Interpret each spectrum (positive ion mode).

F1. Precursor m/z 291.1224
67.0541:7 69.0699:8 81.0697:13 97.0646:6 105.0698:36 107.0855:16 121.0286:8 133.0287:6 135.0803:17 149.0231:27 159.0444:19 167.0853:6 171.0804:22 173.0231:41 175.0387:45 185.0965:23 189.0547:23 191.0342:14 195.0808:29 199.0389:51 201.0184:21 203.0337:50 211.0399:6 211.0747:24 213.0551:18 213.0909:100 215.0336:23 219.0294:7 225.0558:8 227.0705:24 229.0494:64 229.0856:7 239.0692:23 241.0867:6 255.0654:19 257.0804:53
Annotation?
Best ion formula, uncertain: C16H19O5+. It comes off at 575 s.
Peak formulas, by exact mass: 257.0804 C15H13O4+ loss of CH6O; 241.0867 C15H13O3+ loss of CH6O2; 239.0692 C15H11O3+ loss of CH8O2; 229.0856 C14H13O3+ loss of C2H6O2; 229.0494 C13H9O4+ loss of C3H10O; 227.0705 C14H11O3+ loss of C2H8O2; 225.0558 C14H9O3+ loss of C2H10O2; 219.0294 C11H7O5+ loss of C5H12; 213.0909 C14H13O2+ loss of C2H6O3; 213.0551 C13H9O3+ loss of C3H10O2; 211.0747 C14H11O2+ loss of C2H8O3; 211.0399 C13H7O3+ loss of C3H12O2; 203.0337 C11H7O4+ loss of C5H12O; 195.0808 C14H11O+ loss of C2H8O4; 191.0342 C10H7O4+ loss of C6H12O; 189.0547 C11H9O3+ loss of C5H10O2; 185.0965 C13H13O+ loss of C3H6O4; 175.0387 C10H7O3+ loss of C6H12O2; 171.0804 C12H11O+ loss of C4H8O4; 167.0853 C13H11+ loss of C3H8O5; 159.0444 C10H7O2+ loss of C6H12O3; 149.0231 C8H5O3+ loss of C8H14O2; 135.0803 C9H11O+ loss of C7H8O4; 133.0287 C8H5O2+ loss of C8H14O3; 121.0286 C7H5O2+ loss of C9H14O3; 107.0855 C8H11+ loss of C8H8O5; 105.0698 C8H9+ loss of C8H10O5; 97.0646 C6H9O+ loss of C10H10O4; 81.0697 C6H9+; 69.0699 C5H9+; 67.0541 C5H7+

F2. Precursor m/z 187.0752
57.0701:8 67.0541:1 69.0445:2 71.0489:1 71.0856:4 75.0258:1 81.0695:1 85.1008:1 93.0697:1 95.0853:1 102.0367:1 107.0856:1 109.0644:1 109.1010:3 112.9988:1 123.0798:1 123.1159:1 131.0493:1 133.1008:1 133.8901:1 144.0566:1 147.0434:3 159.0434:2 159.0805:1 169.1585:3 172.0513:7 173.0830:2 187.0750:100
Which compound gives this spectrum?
Best ion formula, uncertain: C12H11O2+. It comes off at 573 s.

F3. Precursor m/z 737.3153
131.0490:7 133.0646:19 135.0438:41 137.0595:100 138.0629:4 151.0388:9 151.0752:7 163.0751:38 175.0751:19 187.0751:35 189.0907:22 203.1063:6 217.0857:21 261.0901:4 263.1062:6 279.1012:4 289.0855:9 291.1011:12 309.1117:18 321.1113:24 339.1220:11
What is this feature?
Formula candidates: C40H49O13+ (score 0.14, explains 97%). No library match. It comes off at 574 s.

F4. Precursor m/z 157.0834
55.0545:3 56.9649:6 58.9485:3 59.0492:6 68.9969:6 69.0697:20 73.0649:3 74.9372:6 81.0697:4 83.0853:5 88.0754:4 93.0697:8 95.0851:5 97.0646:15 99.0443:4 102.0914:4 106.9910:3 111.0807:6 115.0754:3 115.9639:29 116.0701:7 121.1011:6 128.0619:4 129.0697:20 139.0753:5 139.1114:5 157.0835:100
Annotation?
Composition C6H14NaO3+; not identified further. This ion alone may not settle the call. It comes off at 574 s.

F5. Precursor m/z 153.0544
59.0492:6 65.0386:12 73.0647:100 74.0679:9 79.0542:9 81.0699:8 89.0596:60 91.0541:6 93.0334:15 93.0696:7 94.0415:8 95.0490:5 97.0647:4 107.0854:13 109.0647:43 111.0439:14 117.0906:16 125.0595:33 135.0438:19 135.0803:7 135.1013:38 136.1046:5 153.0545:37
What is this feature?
Composition C8H9O3+; not identified further. It comes off at 579 s.

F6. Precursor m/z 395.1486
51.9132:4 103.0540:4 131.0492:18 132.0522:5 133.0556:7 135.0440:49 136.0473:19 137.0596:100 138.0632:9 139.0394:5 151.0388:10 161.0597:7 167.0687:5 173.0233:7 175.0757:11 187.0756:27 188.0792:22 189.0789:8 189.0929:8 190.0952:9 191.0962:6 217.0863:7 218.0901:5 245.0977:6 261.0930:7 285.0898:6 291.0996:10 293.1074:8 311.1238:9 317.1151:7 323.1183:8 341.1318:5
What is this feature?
Best ion formula, uncertain: C23H23O6+. It comes off at 575 s.
Peak formulas, by exact mass: 317.1151 C21H17O3+ loss of C2H6O3; 291.0996 C19H15O3+ loss of C4H8O3; 285.0898 C20H13O2+ loss of C3H10O4; 245.0977 C18H13O+ loss of C5H10O5; 217.0863 C13H13O3+ loss of C10H10O3; 187.0756 C12H11O2+; 175.0757 C11H11O2+; 167.0687 C9H11O3+; 161.0597 C10H9O2+; 151.0388 C8H7O3+; 139.0394 C7H7O3+; 137.0596 C8H9O2+; 135.0440 C8H7O2+; 131.0492 C9H7O+; 103.0540 C8H7+

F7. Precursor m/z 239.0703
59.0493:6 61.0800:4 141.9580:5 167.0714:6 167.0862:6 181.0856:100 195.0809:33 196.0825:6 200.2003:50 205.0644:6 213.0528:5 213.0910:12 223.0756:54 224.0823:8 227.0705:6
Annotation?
Mass differences fit CO2 to 195.0809. Small ions: 59.0493 C3H7O+. Formula: undetermined. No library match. It comes off at 581 s.

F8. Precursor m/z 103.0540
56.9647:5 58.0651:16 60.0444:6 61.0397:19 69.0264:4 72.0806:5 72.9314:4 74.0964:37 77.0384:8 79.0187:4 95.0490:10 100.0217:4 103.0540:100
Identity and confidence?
Best ion formula, uncertain: C8H7+. This ion alone may not settle the call. It comes off at 582 s.

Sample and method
Organisms in the study include: Bacteria, Fungi
Acquired on: Q Exactive Plus
Preparation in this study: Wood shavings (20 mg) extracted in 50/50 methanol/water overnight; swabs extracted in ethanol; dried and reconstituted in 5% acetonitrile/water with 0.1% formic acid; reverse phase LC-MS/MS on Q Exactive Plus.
This injection: material: wood shavings extract; extract: 50% methanol soak; method: reverse phase LC-MS/MS, Q Exactive Plus
Dataset: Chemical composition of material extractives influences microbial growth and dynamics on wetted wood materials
